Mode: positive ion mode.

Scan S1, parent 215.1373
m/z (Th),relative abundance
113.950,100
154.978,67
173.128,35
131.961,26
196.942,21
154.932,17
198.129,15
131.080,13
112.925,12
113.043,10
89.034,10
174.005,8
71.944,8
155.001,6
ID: Neutral losses: C2H2O to 173.128. Formula: undetermined. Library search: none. RT 59 s.

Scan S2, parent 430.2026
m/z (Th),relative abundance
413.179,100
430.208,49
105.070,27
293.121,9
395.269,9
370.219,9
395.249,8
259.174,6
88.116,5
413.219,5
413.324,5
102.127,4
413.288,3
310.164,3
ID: Fragments with one fitting formula: 105.070 C8H9+. Tentative formulas, best first: C24H29FNO5+ (62% of fragment height); C24H32NO4S+ (61% of fragment height). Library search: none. RT 30 s.

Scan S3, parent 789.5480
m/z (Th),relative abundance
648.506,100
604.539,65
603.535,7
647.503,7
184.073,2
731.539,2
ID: Ion formula probably C42H79NO10P+. What was isolated is the M+1 isotope of that ion. RT 349 s.

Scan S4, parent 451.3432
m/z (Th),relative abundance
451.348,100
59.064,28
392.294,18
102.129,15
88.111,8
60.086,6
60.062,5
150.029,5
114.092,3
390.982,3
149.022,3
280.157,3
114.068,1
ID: Fragments with one fitting formula: 114.092 C6H12NO+, 102.129 C6H16N+, 88.111 C5H14N+. Formula: undetermined. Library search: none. RT 273 s.

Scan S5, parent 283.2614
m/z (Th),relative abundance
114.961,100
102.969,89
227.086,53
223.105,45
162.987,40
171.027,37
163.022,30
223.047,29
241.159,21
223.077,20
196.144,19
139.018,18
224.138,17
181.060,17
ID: Formula: undetermined. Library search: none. RT 90 s.

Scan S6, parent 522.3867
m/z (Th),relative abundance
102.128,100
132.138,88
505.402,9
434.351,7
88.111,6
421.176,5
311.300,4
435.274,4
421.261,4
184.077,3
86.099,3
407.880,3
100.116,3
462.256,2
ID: Fragments with one fitting formula: 132.138 C7H18NO+, 102.128 C6H16N+, 88.111 C5H14N+. Formula: undetermined. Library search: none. RT 200 s.

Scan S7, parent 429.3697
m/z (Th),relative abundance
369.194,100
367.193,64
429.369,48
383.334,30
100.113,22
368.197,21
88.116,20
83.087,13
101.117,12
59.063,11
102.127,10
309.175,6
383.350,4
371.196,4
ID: Fragments with one fitting formula: 102.127 C6H16N+, 100.113 C6H14N+. Formula: undetermined. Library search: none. RT 96 s.

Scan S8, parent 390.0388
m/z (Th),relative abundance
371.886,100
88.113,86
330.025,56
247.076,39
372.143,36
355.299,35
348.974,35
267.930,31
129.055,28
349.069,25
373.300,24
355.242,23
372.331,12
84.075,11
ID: Fragments with one fitting formula: 129.055 C6H9O3+, 88.113 C5H14N+. Formula: undetermined. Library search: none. RT 222 s.

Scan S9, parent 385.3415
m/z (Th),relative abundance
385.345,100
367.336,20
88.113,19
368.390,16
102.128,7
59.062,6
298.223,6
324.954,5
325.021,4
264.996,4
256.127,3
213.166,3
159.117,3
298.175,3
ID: Fragments with one fitting formula: 159.117 C12H15+, 102.128 C6H16N+, 88.113 C5H14N+. Formula: undetermined. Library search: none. RT 775 s.

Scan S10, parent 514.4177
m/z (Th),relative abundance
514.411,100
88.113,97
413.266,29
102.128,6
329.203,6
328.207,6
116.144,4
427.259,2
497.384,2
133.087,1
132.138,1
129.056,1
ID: Fragments with one fitting formula: 102.128 C6H16N+, 88.113 C5H14N+. Formula: undetermined. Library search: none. RT 667 s.

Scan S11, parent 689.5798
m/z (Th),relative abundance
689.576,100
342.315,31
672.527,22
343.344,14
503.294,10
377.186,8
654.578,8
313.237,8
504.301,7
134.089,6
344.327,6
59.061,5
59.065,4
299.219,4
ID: Fragments with one fitting formula: 59.061 C2H7N2+. Formula: undetermined. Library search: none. RT 469 s.

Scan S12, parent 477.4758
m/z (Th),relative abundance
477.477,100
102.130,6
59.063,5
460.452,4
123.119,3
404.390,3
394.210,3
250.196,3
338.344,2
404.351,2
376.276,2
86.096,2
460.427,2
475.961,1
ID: Neutral losses: NH3 to 460.452. Fragments with one fitting formula: 86.096 C5H12N+. Formula: undetermined. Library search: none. RT 265 s.

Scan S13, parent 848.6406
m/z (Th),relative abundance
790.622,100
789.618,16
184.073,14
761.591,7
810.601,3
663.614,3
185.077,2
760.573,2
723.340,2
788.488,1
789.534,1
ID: Ion formula probably C48H91KNO8+. This ion alone may not settle the call. RT 465 s.

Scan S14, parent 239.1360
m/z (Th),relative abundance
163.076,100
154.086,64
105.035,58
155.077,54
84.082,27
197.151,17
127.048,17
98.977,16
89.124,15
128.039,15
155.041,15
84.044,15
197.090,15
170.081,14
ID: Neutral losses: C3H6 to 197.090. Fragments with one fitting formula: 84.082 C5H10N+, 84.044 C4H6NO+. Formula: undetermined. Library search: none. RT 488 s.

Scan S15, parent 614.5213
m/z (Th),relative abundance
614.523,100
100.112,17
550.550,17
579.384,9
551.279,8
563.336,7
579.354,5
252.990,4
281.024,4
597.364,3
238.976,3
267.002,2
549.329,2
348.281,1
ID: Fragments with one fitting formula: 100.112 C6H14N+. Formula: undetermined. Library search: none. RT 438 s.

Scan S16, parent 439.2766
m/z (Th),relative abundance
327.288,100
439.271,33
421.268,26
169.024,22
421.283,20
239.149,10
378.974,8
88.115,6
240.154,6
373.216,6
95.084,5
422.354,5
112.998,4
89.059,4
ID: Neutral losses: H2O to 421.268. Fragments with one fitting formula: 169.024 C6H5N2O4+. Formula: undetermined. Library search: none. RT 94 s.

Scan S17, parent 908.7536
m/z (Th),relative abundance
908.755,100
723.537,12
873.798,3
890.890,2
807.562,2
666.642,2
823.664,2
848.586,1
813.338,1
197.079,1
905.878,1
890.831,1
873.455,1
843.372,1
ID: Ion formula probably C58H100NO6+. What was isolated is the M+2 isotope of that ion. RT 599 s.

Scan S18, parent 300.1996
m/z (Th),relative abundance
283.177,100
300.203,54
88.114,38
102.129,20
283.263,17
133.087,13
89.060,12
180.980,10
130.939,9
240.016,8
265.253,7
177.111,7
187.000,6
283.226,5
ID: Fragments with one fitting formula: 102.129 C6H16N+, 89.060 C4H9O2+. Formula: undetermined. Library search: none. RT 714 s.

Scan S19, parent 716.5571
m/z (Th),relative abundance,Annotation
716.556,100,precursor
339.288,26,C21H39O3+
575.539,13,C38H71O3+
378.278,12,
100.113,9,C6H14N+
325.274,8,C20H37O3+
609.261,7,
184.073,6,C5H15NO4P+
601.513,4,
656.459,4,
356.976,3,
392.286,3,
344.203,2,
343.194,2,
ID: Composition C40H79NO7P+; not identified further. Class: Glycerophospholipids. A better scan would help confirm this. (p = 0.92). RT 451 s.

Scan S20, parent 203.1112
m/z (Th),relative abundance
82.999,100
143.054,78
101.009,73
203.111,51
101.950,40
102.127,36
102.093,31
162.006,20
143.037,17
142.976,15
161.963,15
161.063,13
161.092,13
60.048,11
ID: Formula: undetermined. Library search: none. RT 582 s.

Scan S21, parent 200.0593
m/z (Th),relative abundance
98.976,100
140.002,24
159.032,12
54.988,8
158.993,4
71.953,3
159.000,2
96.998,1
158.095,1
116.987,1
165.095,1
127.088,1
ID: Probably not a sample metabolite as such: calcium adduct ion, CaC7H14NO3+. (p = 0.58). RT 264 s.

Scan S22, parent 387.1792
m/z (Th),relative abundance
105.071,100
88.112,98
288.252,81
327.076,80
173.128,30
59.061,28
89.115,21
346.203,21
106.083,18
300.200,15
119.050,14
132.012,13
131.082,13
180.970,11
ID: Fragments with one fitting formula: 88.112 C5H14N+, 59.061 C2H7N2+. Formula: undetermined. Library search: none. RT 58 s.

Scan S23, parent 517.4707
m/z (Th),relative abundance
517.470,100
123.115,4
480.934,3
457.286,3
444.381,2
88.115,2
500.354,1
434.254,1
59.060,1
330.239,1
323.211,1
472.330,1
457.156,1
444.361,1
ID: Fragments with one fitting formula: 59.060 C2H7N2+. Formula: undetermined. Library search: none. RT 540 s.

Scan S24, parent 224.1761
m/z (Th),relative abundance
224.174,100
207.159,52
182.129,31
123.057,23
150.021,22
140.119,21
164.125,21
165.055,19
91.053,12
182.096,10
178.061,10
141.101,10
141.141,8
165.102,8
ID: Neutral losses: C3H6 to 182.129, C3H9N to 165.102. Formula: undetermined. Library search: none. RT 170 s.

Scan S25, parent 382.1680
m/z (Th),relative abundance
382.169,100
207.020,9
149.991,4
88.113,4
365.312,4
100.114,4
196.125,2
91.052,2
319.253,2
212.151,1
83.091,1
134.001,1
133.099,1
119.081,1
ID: Fragments with one fitting formula: 119.081 C4H11N2O2+, 88.113 C5H14N+. Formula: undetermined. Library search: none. RT 98 s.

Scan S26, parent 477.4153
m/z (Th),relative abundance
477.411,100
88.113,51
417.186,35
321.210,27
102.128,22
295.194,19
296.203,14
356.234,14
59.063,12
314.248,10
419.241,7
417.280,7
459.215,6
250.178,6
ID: Fragments with one fitting formula: 102.128 C6H16N+, 88.113 C5H14N+. Formula: undetermined. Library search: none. RT 145 s.

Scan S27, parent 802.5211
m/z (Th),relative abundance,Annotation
184.073,100,C5H15NO4P+
661.495,11,C40H70O5P+
185.068,10,
541.482,10,C33H65O5+
743.496,8,
393.303,7,
744.634,6,
687.590,5,
617.539,5,
517.473,5,C31H66O3P+
503.462,5,
518.477,4,C30H64NO5+
393.289,4,
ID: Ion formula probably C42H77NO11P+. (p = 0.52). RT 304 s.

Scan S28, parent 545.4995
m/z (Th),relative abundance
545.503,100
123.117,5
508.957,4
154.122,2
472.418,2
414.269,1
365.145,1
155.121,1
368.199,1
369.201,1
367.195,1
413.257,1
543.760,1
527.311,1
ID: Fragments with one fitting formula: 123.117 C9H15+. Formula: undetermined. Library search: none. RT 587 s.

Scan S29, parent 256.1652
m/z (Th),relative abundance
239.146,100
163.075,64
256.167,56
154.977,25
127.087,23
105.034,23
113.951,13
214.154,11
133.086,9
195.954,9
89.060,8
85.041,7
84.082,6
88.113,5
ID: Ion formula probably C12H22N3O3+. A better scan would help confirm this. RT 761 s.

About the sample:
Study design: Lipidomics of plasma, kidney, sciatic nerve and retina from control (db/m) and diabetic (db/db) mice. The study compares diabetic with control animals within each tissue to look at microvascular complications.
Sample: run type: pooled QC
Dataset: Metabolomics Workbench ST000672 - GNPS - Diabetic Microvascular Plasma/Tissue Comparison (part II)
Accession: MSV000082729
